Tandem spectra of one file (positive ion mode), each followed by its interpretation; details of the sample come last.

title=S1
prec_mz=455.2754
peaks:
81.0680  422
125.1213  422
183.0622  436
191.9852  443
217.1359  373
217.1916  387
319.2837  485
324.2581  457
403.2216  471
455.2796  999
Best ion formula, uncertain: C26H40NaO5+. Another ion of the same compound would help confirm this. Eluted at 8.5 min.

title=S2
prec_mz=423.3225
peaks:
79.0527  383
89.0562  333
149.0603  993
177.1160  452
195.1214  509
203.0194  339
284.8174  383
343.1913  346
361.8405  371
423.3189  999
Best ion formula, uncertain: C27H44NaO2+. Another ion of the same compound would help confirm this. Some main peaks are unassigned, so the spectrum may be mixed. Eluted at 8.5 min.

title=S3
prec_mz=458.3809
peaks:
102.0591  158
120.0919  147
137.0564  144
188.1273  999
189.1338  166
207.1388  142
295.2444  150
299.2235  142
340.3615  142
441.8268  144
Best ion formula, uncertain: C24H53NNaO5+. Another ion of the same compound would help confirm this. Eluted at 8.2 min.

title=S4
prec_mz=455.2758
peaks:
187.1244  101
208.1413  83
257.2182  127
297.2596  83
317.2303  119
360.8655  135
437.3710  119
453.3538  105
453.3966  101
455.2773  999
Best ion formula, uncertain: C26H40NaO5+. Another ion of the same compound would help confirm this. Eluted at 8.4 min.

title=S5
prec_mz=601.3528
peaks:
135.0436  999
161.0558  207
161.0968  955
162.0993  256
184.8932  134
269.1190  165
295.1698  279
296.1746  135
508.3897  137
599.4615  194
Not annotated. Eluted at 8.2 min.

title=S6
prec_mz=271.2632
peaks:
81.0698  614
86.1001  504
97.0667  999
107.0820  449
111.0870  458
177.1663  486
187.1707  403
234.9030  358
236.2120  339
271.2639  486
Best ion formula, uncertain: C17H35O2+. Some main peaks are unassigned, so the spectrum may be mixed. Eluted at 8.2 min.

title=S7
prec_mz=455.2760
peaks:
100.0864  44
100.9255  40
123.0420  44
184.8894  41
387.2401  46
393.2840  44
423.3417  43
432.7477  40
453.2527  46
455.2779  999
Best ion formula, uncertain: C26H40NaO5+. Another ion of the same compound would help confirm this. Eluted at 8.4 min.

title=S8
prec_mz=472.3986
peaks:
123.1170  74 (C9H15+)
170.1174  127 (C9H16NO2+)
188.1285  999 (C9H18NO3+)
189.1367  68
190.1414  156
206.1469  96
323.2923  74 (C21H39O2+)
325.3114  107 (C21H41O2+)
454.2902  82
472.4011  327 (C27H54NO5+ precursor)
Best ion formula, uncertain: C27H54NO5+. This scan alone may not settle the call. Eluted at 8.5 min.

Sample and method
Sample origin: Homo sapiens
Instrument: maXis
Method: C18 positive ESI, maXis Q-TOF
Clinical group: healthy
Time: week 5.5
Material: skin swab, Face
Treatment: common beauty products applied
Title: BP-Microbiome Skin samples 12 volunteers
